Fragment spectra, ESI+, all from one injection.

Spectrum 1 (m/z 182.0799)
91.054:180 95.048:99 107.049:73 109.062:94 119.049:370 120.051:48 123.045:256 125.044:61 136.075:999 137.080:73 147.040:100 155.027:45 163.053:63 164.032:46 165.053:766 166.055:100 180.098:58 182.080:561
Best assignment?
[M+H]+ of C9H11NO3, probably Tyrosine, NC(Cc1ccc(O)cc1)C(=O)O. Class: Carboxylic acids and derivatives. Estimated probability 0.89. tR 0.3 min.
Candidates for C9H11NO3 [M+H]+, with the chance of each: Tyrosine, NC(Cc1ccc(O)cc1)C(=O)O: 0.89; something else: 0.11
Assigned peaks: 91.054 = C7H7+ benzyl/tropylium; 95.048 = C6H7O+ (*c1ccc(O)cc1); 107.049 = C7H7O+ hydroxybenzyl; 119.049 = C8H7O+ (CH5NO2 lost); 123.045 = C7H7O2+ (C2H5NO lost); 136.075 = C8H10NO+ tyrosine immonium; 165.053 = C9H9O3+ (NH3 lost); 182.080 = precursor

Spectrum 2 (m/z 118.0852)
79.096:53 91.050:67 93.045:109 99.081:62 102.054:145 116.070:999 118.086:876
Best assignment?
The ion is C5H12NO2+. tR 0.3 min.

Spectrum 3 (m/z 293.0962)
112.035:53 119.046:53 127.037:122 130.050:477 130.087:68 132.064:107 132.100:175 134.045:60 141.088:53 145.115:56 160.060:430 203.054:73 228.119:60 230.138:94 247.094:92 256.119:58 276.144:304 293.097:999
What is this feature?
[M+H]+ of C10H16N2O8; probably EDTA, O=C(O)CN(CCN(CC(=O)O)CC(=O)O)CC(=O)O or a near isomer. A better scan would help confirm this. Estimated probability 0.75. tR 0.3 min.
Candidates for C10H16N2O8 [M+H]+, with the chance of each: EDTA, O=C(O)CN(CCN(CC(=O)O)CC(=O)O)CC(=O)O: 0.45; something else: 0.55
Assigned peaks: 119.046 = C3H7N2O3+; 127.037 = C6H7O3+; 130.050 = C5H8NO3+; 130.087 = C6H12NO2+; 132.064 = C5H10NO3+; 132.100 = C6H14NO2+; 134.045 = C4H8NO4+; 160.060 = C6H10NO4+; 203.054 = C8H11O6+ (C2H6N2O2 lost); 293.097 = precursor

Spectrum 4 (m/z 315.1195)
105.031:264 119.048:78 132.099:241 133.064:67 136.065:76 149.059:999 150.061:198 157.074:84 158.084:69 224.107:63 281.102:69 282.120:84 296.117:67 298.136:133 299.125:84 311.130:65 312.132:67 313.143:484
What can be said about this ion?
[M+H]+ of C18H18O5; a weak lead is Diethylene glycol dibenzoate, O=C(OCCOCCOC(=O)c1ccccc1)c1ccccc1 or something close to it. Estimated probability 0.58. tR 0.4 min.
Candidates for C18H18O5 [M+H]+, with the chance of each: Diethylene glycol dibenzoate, O=C(OCCOCCOC(=O)c1ccccc1)c1ccccc1: 0.43; something else: 0.57
Assigned peaks: 105.031 = C7H5O+; 119.048 = C8H7O+; 133.064 = C9H9O+; 149.059 = C9H9O2+

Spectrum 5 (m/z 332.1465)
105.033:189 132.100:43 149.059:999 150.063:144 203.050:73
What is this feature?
[M+NH4]+ of C18H18O5; probably Diethylene glycol dibenzoate, O=C(OCCOCCOC(=O)c1ccccc1)c1ccccc1 or a near isomer. Class: Benzene and substituted derivatives. Estimated probability 0.84. tR 0.4 min.
Candidates for C18H18O5 [M+NH4]+, with the chance of each: Diethylene glycol dibenzoate, O=C(OCCOCCOC(=O)c1ccccc1)c1ccccc1: 0.50; something else: 0.50
Assigned peaks: 105.033 = C7H5O+; 149.059 = C9H9O2+

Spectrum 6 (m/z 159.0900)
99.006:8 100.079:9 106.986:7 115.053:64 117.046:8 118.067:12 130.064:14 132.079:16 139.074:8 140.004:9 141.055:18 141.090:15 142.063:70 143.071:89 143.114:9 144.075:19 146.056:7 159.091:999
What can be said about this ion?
Tentatively 1,5-Naphthalenediamine, Nc1cccc2c(N)cccc12 (C10H10N2, [M+H]+). Estimated probability 0.57. tR 0.4 min.
Candidates for C10H10N2 [M+H]+, with the chance of each: 1,5-Naphthalenediamine, Nc1cccc2c(N)cccc12: 0.57; 1,8-Diaminonaphthalene, Nc1cccc2cccc(N)c12: 0.06; azulene-5,7-diamine, Nc1cc(N)cc2cccc-2c1: 0.05; something else: 0.32
Assigned peaks: 115.053 = C9H7+ (CH4N2 lost); 117.046 = C7H5N2+ (C3H6 lost); 130.064 = C9H8N+ (CH3N lost); 132.079 = C9H10N+ (HCN lost); 142.063 = C10H8N+ (NH3 lost); 159.091 = precursor

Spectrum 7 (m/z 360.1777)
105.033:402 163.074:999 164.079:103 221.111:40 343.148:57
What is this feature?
[M+NH4]+ of C20H22O5; probably Di(propylene glycol) dibenzoate, CC(COCC(C)OC(=O)c1ccccc1)OC(=O)c1ccccc1 or a near isomer. Class: Benzene and substituted derivatives. Estimated probability 0.79. tR 0.4 min.
Candidates for C20H22O5 [M+NH4]+, with the chance of each: Di(propylene glycol) dibenzoate, CC(COCC(C)OC(=O)c1ccccc1)OC(=O)c1ccccc1: 0.30; 2-(2-benzoyloxypropoxy)propyl benzoate, CC(COC(=O)c1ccccc1)OCC(C)OC(=O)c1ccccc1: 0.14; 2-(1-benzoyloxypropan-2-yloxy)propyl benzoate, CC(COC(=O)c1ccccc1)OC(C)COC(=O)c1ccccc1: 0.06; 3-(3-benzoyloxypropoxy)propyl benzoate, O=C(OCCCOCCCOC(=O)c1ccccc1)c1ccccc1: 0.04; something else: 0.46
Assigned peaks: 105.033 = C7H5O+; 163.074 = C10H11O2+; 343.148 = C20H23O5+ (NH3 lost)

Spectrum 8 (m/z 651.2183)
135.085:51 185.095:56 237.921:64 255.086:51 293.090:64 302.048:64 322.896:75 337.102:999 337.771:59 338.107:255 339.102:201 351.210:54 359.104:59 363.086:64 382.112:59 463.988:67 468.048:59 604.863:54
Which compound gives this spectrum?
Tentative composition C36H36NaO10+. A better scan would help confirm this. Estimated probability 0.85. tR 0.6 min.
Assigned peaks: 255.086 = C12H15O6+; 293.090 = C20H14NaO+

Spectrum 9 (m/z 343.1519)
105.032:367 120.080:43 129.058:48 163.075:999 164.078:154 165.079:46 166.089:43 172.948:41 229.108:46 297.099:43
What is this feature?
Tentatively Di(propylene glycol) dibenzoate, CC(COCC(C)OC(=O)c1ccccc1)OC(=O)c1ccccc1 (C20H22O5, [M+H]+). Class: Benzene and substituted derivatives. A better scan would help confirm this. Estimated probability 0.53. tR 0.6 min.
Candidates for C20H22O5 [M+H]+, with the chance of each: Di(propylene glycol) dibenzoate, CC(COCC(C)OC(=O)c1ccccc1)OC(=O)c1ccccc1: 0.53; 2-(2-benzoyloxypropoxy)propyl benzoate, CC(COC(=O)c1ccccc1)OCC(C)OC(=O)c1ccccc1: 0.16; 3-(3-benzoyloxypropoxy)propyl benzoate, O=C(OCCCOCCCOC(=O)c1ccccc1)c1ccccc1: 0.05; 2-(1-benzoyloxypropan-2-yloxy)propyl benzoate, CC(COC(=O)c1ccccc1)OC(C)COC(=O)c1ccccc1: 0.05; something else: 0.21
Assigned peaks: 105.032 = C7H5O+; 163.075 = C10H11O2+; 229.108 = C11H17O5+

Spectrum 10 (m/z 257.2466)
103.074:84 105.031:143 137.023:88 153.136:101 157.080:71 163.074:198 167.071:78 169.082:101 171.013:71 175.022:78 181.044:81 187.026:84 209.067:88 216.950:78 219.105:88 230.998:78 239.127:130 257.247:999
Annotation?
Tentative composition C16H33O2+. A better scan would help confirm this. tR 0.8 min.

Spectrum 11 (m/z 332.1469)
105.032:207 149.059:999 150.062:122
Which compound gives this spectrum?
[M+NH4]+ of C18H18O5; a weak lead is Diethylene glycol dibenzoate, O=C(OCCOCCOC(=O)c1ccccc1)c1ccccc1 or something close to it. Estimated probability 0.54. tR 0.9 min.
Candidates for C18H18O5 [M+NH4]+, with the chance of each: Diethylene glycol dibenzoate, O=C(OCCOCCOC(=O)c1ccccc1)c1ccccc1: 0.44; something else: 0.56
Assigned peaks: 105.032 = C7H5O+; 149.059 = C9H9O2+

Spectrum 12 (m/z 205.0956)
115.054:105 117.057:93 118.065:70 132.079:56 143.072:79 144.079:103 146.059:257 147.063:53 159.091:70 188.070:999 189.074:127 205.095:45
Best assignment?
[M+H]+ of C11H12N2O2, probably Tryptophan, NC(Cc1c[nH]c2ccccc12)C(=O)O. Estimated probability 0.82. tR 1.0 min.
Candidates for C11H12N2O2 [M+H]+, with the chance of each: Tryptophan, NC(Cc1c[nH]c2ccccc12)C(=O)O: 0.82; something else: 0.18
Assigned peaks: 115.054 = C9H7+ (C2H6N2O2 lost); 118.065 = C8H8N+ (*c1c[nH]c2ccccc12); 132.079 = C9H10N+ (*Cc1c[nH]c2ccccc12); 144.079 = C10H10N+ (CH3NO2 lost); 146.059 = C9H8NO+ (C2H5NO lost); 159.091 = C10H11N2+ tryptophan immonium; 188.070 = C11H10NO2+ (NH3 lost); 205.095 = precursor

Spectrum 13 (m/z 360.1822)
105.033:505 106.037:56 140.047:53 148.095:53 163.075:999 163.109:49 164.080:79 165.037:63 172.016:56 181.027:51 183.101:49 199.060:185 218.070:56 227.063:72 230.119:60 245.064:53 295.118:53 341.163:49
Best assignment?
[M+NH4]+ of C20H22O5; probably Di(propylene glycol) dibenzoate, CC(COCC(C)OC(=O)c1ccccc1)OC(=O)c1ccccc1 or a near isomer. Class: Benzene and substituted derivatives. Estimated probability 0.77. tR 1.5 min.
Candidates for C20H22O5 [M+NH4]+, with the chance of each: Di(propylene glycol) dibenzoate, CC(COCC(C)OC(=O)c1ccccc1)OC(=O)c1ccccc1: 0.29; 2-(2-benzoyloxypropoxy)propyl benzoate, CC(COC(=O)c1ccccc1)OCC(C)OC(=O)c1ccccc1: 0.14; 2-(1-benzoyloxypropan-2-yloxy)propyl benzoate, CC(COC(=O)c1ccccc1)OC(C)COC(=O)c1ccccc1: 0.06; 3-(3-benzoyloxypropoxy)propyl benzoate, O=C(OCCCOCCCOC(=O)c1ccccc1)c1ccccc1: 0.04; something else: 0.47
Assigned peaks: 105.033 = C7H5O+; 163.075 = C10H11O2+; 163.109 = C11H15O+; 183.101 = C10H15O3+; 199.060 = C9H11O5+; 230.119 = C14H16NO2+

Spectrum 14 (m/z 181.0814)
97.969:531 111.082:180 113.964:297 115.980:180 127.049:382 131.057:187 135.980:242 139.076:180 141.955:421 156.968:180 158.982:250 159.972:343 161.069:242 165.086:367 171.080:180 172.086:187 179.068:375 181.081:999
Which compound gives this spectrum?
Tentative composition C8H14NaO3+. Another ion of the same compound would help confirm this. Some main peaks are unassigned, so the spectrum may be mixed. tR 1.5 min.

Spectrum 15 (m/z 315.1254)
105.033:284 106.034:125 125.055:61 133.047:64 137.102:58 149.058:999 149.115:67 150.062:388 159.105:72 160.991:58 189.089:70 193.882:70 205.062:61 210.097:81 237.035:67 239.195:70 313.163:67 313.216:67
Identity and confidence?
[M+H]+ of C18H18O5, probably Diethylene glycol dibenzoate, O=C(OCCOCCOC(=O)c1ccccc1)c1ccccc1. Estimated probability 0.83. tR 1.6 min.
Candidates for C18H18O5 [M+H]+, with the chance of each: Diethylene glycol dibenzoate, O=C(OCCOCCOC(=O)c1ccccc1)c1ccccc1: 0.83; something else: 0.17
Assigned peaks: 105.033 = C7H5O+ benzoyl; 133.047 = C5H9O4+; 149.058 = C9H9O2+ (*CCOC(=O)c1ccccc1); 189.089 = C12H13O2+; 205.062 = C15H9O+

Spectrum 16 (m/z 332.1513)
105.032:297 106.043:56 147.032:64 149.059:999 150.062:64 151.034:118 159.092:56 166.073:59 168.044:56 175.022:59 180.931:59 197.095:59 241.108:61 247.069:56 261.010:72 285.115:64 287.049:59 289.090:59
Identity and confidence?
[M+NH4]+ of C18H18O5, probably Diethylene glycol dibenzoate, O=C(OCCOCCOC(=O)c1ccccc1)c1ccccc1. Class: Benzene and substituted derivatives. A better scan would help confirm this. Estimated probability 0.86. tR 1.7 min.
Candidates for C18H18O5 [M+NH4]+, with the chance of each: Diethylene glycol dibenzoate, O=C(OCCOCCOC(=O)c1ccccc1)c1ccccc1: 0.86; something else: 0.14
Assigned peaks: 105.032 = C7H5O+ benzoyl; 149.059 = C9H9O2+ (*CCOC(=O)c1ccccc1); 168.044 = C11H6NO+; 197.095 = C14H13O+

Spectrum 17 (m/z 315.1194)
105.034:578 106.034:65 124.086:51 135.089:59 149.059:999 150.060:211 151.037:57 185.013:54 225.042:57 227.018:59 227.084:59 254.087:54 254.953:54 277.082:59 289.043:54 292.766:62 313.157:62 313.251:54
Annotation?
[M+H]+ of C18H18O5, probably Diethylene glycol dibenzoate, O=C(OCCOCCOC(=O)c1ccccc1)c1ccccc1. Class: Benzene and substituted derivatives. Estimated probability 0.80. tR 1.8 min.
Candidates for C18H18O5 [M+H]+, with the chance of each: Diethylene glycol dibenzoate, O=C(OCCOCCOC(=O)c1ccccc1)c1ccccc1: 0.80; something else: 0.20
Assigned peaks: 105.034 = C7H5O+ benzoyl; 149.059 = C9H9O2+ (*CCOC(=O)c1ccccc1); 151.037 = C8H7O3+

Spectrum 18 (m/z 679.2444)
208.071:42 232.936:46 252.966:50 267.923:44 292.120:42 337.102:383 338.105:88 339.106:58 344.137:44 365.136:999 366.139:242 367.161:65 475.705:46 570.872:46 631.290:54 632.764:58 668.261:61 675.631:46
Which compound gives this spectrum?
Tentative composition C35H35N8O5S+. Estimated probability 0.58. tR 1.9 min.
Candidates for C35H34N8O5S [M+H]+, with the chance of each: [C-]#[N+]C(=Cc1cc2c(s1)-c1ccc(N(C)CCOC(=O)NCc3ccc(COc4nc(N)nc5nc[nH]c45)cc3)cc1C2(C)C)C(=O)OC: 0.20; COC(=O)C(C#N)=Cc1cc2c(s1)-c1ccc(N(C)CCOC(=O)NCc3ccc(COc4nc(N)nc5nc[nH]c45)cc3)cc1C2(C)C: 0.10; something else: 0.70
Assigned peaks: 208.071 = C9H10N3O3+

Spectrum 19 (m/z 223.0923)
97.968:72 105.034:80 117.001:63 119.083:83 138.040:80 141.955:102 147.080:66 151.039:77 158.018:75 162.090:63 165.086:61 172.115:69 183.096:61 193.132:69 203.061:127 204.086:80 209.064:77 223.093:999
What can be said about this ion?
Tentative composition C10H16NaO4+. Another ion of the same compound would help confirm this. tR 1.9 min.

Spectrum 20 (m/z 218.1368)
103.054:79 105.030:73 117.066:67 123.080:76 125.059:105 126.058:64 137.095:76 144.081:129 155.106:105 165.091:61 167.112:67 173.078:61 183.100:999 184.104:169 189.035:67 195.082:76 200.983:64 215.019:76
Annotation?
Tentative composition C10H20NO4+. Estimated probability 0.69. tR 1.9 min.
Assigned peaks: 103.054 = C8H7+; 123.080 = C8H11O+ (C2H9NO3 lost); 125.059 = C7H9O2+ (C3H11NO2 lost); 137.095 = C9H13O+ (CH7NO3 lost); 155.106 = C9H15O2+ (CH5NO2 lost); 165.091 = C10H13O2+ (2 H2O + NH3 lost); 173.078 = C8H13O4+ (C2H7N lost); 183.100 = C10H15O3+ (H2O + NH3 lost)

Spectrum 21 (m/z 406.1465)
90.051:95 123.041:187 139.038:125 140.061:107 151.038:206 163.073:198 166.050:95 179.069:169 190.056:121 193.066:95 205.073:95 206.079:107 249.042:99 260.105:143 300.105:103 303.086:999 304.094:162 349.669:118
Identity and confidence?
Likely formula C20H23NO8 ([M+H]+, ion C20H24NO8+). A better scan would help confirm this. Estimated probability 0.80. tR 2.0 min.
Candidates for C20H23NO8 [M+H]+, with the chance of each: O=C(O)CCCNCc1c(O)cc(O)c2c1OC(c1ccc(O)c(O)c1)C(O)C2 (in silico): 0.16; something else: 0.84
Assigned peaks: 139.038 = C7H7O3+; 151.038 = C8H7O3+; 163.073 = C10H11O2+; 166.050 = C8H8NO3+; 179.069 = C10H11O3+; 193.066 = C14H9O+; 206.079 = C11H12NO3+; 260.105 = C18H14NO+; 300.105 = C13H18NO7+; 303.086 = C16H15O6+; 304.094 = C19H14NO3+

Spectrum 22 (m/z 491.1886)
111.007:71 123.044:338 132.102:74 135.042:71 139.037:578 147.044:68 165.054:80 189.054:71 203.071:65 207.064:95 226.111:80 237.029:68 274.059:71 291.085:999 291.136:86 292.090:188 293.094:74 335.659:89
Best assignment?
Tentative composition C25H31O10+. Estimated probability 0.56. tR 2.0 min.
Assigned peaks: 111.007 = C5H3O3+; 123.044 = C7H7O2+; 135.042 = C8H7O2+; 139.037 = C7H7O3+; 147.044 = C9H7O2+; 165.054 = C9H9O3+; 189.054 = C11H9O3+; 203.071 = C12H11O3+; 207.064 = C11H11O4+; 291.085 = C15H15O6+; 291.136 = C20H19O2+

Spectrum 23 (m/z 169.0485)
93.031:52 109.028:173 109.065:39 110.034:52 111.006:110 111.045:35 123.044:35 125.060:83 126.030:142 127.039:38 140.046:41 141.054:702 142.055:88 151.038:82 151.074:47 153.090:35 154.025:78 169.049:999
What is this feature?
Likely formula C8H8O4 ([M+H]+, ion C8H9O4+). Estimated probability 0.78. tR 2.0 min.
Candidates for C8H8O4 [M+H]+, with the chance of each: 2,6-Dimethoxyquinone, COC1=CC(=O)C=C(OC)C1=O: 0.30; 2,5-Dimethoxy-1,4-benzoquinone, COC1=CC(=O)C(OC)=CC1=O: 0.17; 4,5-dimethoxycyclohexa-3,5-diene-1,2-dione, COC1=CC(=O)C(=O)C=C1OC: 0.09; 3,5-dimethoxycyclohexa-3,5-diene-1,2-dione, COC1=CC(=O)C(=O)C(OC)=C1: 0.05; something else: 0.39
Assigned peaks: 93.031 = C6H5O+ (C2H4O3 lost); 109.028 = C6H5O2+ (C2H4O2 lost); 111.006 = C5H3O3+ (C3H6O lost); 111.045 = C6H7O2+ (C2H2O2 lost); 123.044 = C7H7O2+ (CH2O2 lost); 125.060 = C7H9O2+ (CO2 lost); 127.039 = C6H7O3+ (C2H2O lost); 141.054 = C7H9O3+ (CO lost); 151.038 = C8H7O3+ (H2O lost); 169.049 = precursor

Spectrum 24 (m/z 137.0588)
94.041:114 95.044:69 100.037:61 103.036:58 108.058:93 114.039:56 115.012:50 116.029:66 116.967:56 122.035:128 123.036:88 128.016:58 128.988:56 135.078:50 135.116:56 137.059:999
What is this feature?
The ion is C8H9O2+. A better scan would help confirm this. tR 2.1 min.

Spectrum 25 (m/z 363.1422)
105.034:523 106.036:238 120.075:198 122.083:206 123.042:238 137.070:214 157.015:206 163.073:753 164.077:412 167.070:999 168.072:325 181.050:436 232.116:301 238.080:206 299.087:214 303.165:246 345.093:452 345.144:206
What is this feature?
Tentative composition C19H23O7+. A better scan would help confirm this. Some main peaks are unassigned, so the spectrum may be mixed. tR 2.1 min.

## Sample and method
Species: Homo sapiens
MS platform: maXis
Run details: material: skin swab
Data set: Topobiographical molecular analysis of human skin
